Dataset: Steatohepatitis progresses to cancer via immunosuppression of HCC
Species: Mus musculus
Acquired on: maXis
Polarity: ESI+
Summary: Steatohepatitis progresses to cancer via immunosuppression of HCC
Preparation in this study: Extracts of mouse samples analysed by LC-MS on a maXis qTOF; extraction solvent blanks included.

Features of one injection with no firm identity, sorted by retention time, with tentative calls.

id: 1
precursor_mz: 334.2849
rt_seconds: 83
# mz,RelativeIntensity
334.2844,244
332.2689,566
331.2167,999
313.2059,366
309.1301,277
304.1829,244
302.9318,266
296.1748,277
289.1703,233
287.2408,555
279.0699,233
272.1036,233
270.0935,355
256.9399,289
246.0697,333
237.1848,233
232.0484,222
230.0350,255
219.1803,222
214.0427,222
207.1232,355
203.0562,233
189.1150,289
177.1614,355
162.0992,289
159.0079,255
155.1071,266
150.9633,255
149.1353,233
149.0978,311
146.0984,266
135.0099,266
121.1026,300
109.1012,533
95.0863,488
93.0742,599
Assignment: By mass alone: 121.1026 C9H13+, 95.0863 C7H11+. Formula: undetermined. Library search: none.

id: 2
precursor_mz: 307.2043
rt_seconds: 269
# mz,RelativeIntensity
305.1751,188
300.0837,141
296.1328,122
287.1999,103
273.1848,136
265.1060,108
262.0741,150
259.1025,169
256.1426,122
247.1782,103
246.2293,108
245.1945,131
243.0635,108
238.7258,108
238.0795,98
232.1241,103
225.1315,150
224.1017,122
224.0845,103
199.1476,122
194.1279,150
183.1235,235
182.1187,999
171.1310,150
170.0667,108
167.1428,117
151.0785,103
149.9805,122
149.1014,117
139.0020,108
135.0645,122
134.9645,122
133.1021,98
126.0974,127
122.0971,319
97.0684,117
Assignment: Tentative composition C17H27N2O3+. This scan alone may not settle the call. Much of the strong signal is not assigned to this ion.

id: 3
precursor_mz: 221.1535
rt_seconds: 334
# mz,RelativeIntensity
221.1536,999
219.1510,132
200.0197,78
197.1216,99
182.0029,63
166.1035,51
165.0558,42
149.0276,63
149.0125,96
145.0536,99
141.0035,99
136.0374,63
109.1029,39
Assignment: Tentative composition C12H22NaO2+. Another ion of the same compound would help confirm this.

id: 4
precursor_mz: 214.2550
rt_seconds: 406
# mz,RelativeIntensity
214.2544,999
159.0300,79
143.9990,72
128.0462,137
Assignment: Tentative composition C14H32N+.
